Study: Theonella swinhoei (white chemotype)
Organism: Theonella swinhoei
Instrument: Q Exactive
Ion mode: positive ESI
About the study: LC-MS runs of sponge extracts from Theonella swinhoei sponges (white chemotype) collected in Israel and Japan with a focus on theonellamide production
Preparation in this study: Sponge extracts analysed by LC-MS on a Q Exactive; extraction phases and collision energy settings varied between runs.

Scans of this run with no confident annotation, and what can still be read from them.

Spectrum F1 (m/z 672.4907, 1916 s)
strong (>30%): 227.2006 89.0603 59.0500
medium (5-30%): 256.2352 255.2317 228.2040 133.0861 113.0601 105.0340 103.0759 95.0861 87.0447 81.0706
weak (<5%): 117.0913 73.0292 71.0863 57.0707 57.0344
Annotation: Low-mass fragments fit 113.0601 C6H9O2+, 103.0759 C5H11O2+, 89.0603 C4H9O2+, 87.0447 C4H7O2+, 59.0500 C3H7O+.

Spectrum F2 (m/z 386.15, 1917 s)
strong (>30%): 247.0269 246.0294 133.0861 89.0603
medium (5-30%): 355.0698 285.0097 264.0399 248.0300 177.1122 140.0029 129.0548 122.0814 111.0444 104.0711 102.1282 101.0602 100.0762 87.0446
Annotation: Low-mass fragments fit 104.0711 C4H10NO2+, 102.1282 C6H16N+, 101.0602 C5H9O2+, 89.0603 C4H9O2+, 87.0446 C4H7O2+.

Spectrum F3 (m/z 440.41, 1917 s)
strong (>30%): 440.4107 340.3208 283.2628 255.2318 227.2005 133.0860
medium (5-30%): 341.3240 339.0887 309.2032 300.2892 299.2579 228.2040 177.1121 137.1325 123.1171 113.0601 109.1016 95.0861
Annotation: Low-mass fragments fit 123.1171 C9H15+, 113.0601 C6H9O2+, 109.1016 C8H13+, 95.0861 C7H11+.

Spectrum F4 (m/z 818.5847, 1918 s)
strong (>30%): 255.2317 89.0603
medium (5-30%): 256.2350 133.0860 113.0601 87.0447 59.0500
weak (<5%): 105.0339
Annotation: Low-mass fragments fit 113.0601 C6H9O2+, 89.0603 C4H9O2+, 87.0447 C4H7O2+, 59.0500 C3H7O+.

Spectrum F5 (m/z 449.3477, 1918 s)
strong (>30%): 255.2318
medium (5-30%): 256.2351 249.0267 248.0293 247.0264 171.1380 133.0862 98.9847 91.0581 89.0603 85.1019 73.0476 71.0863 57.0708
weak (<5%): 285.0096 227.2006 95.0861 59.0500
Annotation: Low-mass fragments fit 89.0603 C4H9O2+, 85.1019 C6H13+, 71.0863 C5H11+, 57.0708 C4H9+.

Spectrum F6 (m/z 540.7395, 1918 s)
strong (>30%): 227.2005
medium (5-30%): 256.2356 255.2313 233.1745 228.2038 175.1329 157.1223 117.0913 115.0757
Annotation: Low-mass fragments fit 117.0913 C6H13O2+, 115.0757 C6H11O2+.

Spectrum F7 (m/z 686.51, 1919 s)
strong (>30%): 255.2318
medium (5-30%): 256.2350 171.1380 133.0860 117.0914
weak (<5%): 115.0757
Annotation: Low-mass fragments fit 117.0914 C6H13O2+.

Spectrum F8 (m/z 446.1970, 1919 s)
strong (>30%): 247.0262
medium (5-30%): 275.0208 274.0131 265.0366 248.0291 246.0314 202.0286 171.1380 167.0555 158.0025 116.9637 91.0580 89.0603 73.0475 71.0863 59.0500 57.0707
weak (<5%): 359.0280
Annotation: Low-mass fragments fit 89.0603 C4H9O2+, 71.0863 C5H11+, 59.0500 C3H7O+, 57.0707 C4H9+.

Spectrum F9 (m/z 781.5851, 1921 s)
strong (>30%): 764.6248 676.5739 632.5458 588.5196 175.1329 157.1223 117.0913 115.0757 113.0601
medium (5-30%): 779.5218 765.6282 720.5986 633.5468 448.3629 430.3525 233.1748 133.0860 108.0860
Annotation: Low-mass fragments fit 117.0913 C6H13O2+, 115.0757 C6H11O2+, 113.0601 C6H9O2+.

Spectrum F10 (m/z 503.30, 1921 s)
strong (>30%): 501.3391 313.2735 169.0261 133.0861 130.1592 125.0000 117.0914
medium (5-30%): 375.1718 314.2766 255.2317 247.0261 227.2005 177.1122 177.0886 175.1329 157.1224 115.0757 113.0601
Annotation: Low-mass fragments fit 130.1592 C8H20N+, 117.0914 C6H13O2+, 115.0757 C6H11O2+, 113.0601 C6H9O2+.

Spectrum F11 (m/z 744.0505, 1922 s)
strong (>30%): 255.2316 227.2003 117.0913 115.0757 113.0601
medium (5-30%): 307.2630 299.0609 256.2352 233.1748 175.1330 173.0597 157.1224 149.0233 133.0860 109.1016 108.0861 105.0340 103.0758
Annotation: Low-mass fragments fit 117.0913 C6H13O2+, 115.0757 C6H11O2+, 113.0601 C6H9O2+, 109.1016 C8H13+, 103.0758 C5H11O2+.

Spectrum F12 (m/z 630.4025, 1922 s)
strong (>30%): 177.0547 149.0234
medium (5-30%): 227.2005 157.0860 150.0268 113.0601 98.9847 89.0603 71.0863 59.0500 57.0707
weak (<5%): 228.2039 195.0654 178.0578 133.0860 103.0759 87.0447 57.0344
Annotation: Low-mass fragments fit 113.0601 C6H9O2+, 89.0603 C4H9O2+, 71.0863 C5H11+, 59.0500 C3H7O+, 57.0707 C4H9+.

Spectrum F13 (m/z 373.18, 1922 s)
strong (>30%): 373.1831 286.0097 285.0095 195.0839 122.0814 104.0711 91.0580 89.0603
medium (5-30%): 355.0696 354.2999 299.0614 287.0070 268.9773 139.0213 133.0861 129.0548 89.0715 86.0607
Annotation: Low-mass fragments fit 122.0814 C4H12NO3+, 104.0711 C4H10NO2+, 89.0715 C3H9N2O+, 89.0603 C4H9O2+, 86.0607 C4H8NO+.

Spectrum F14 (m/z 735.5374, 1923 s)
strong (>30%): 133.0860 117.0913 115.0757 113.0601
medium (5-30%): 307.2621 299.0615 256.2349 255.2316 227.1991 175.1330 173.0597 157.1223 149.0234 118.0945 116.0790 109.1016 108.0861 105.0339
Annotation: Low-mass fragments fit 117.0913 C6H13O2+, 115.0757 C6H11O2+, 113.0601 C6H9O2+, 109.1016 C8H13+.

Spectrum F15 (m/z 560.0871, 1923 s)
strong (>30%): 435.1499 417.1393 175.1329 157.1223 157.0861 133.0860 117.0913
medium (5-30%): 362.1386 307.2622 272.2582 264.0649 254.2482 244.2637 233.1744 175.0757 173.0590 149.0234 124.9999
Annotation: Low-mass fragments fit 117.0913 C6H13O2+.

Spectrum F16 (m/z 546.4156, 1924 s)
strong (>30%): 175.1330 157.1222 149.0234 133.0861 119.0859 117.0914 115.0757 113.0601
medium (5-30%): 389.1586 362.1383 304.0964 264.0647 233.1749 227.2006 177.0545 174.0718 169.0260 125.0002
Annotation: Low-mass fragments fit 119.0859 C9H11+, 117.0914 C6H13O2+, 115.0757 C6H11O2+, 113.0601 C6H9O2+.

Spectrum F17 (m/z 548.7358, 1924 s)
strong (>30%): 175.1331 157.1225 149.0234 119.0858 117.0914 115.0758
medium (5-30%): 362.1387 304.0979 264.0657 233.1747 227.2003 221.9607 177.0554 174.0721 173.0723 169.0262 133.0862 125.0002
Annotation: Low-mass fragments fit 119.0858 C9H11+, 117.0914 C6H13O2+, 115.0758 C6H11O2+.

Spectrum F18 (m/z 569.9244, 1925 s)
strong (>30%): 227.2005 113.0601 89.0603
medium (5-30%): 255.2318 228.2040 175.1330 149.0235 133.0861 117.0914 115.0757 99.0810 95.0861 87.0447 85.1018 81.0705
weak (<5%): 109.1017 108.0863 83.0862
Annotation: Low-mass fragments fit 117.0914 C6H13O2+, 115.0757 C6H11O2+, 113.0601 C6H9O2+, 89.0603 C4H9O2+, 87.0447 C4H7O2+.

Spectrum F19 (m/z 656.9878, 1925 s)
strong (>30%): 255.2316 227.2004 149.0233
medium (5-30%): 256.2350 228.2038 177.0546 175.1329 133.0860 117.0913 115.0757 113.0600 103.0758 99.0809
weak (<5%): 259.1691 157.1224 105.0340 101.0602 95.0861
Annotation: Low-mass fragments fit 117.0913 C6H13O2+, 115.0757 C6H11O2+, 113.0600 C6H9O2+, 103.0758 C5H11O2+, 99.0809 C6H11O+.

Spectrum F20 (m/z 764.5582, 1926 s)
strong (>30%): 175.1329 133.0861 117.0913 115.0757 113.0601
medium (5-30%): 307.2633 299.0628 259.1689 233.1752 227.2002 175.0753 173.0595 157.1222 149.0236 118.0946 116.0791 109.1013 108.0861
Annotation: Low-mass fragments fit 117.0913 C6H13O2+, 115.0757 C6H11O2+, 113.0601 C6H9O2+, 109.1013 C8H13+.

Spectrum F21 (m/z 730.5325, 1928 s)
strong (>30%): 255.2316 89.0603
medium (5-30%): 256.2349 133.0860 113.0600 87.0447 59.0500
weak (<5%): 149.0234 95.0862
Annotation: Low-mass fragments fit 113.0600 C6H9O2+, 89.0603 C4H9O2+, 87.0447 C4H7O2+, 59.0500 C3H7O+.

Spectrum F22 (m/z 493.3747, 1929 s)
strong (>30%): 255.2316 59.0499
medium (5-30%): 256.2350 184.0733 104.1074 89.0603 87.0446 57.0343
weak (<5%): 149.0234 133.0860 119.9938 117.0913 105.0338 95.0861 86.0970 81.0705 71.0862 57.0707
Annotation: Low-mass fragments fit 104.1074 C5H14NO+, 89.0603 C4H9O2+, 87.0446 C4H7O2+, 59.0499 C3H7O+, 57.0343 C3H5O+.

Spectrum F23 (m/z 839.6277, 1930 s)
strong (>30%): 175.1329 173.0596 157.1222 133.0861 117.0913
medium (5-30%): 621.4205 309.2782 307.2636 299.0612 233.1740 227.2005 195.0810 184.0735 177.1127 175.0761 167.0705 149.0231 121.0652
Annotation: Low-mass fragments fit 121.0652 C8H9O+, 117.0913 C6H13O2+.

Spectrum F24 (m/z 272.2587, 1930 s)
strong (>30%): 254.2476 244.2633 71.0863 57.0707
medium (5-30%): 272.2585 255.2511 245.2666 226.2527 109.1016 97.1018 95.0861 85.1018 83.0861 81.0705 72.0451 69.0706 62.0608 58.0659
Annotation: Low-mass fragments fit 85.1018 C6H13+, 71.0863 C5H11+, 69.0706 C5H9+, 62.0608 C2H8NO+, 57.0707 C4H9+.

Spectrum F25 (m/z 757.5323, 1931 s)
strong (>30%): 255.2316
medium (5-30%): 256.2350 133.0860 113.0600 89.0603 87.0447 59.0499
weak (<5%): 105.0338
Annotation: Low-mass fragments fit 113.0600 C6H9O2+, 89.0603 C4H9O2+, 87.0447 C4H7O2+, 59.0499 C3H7O+.
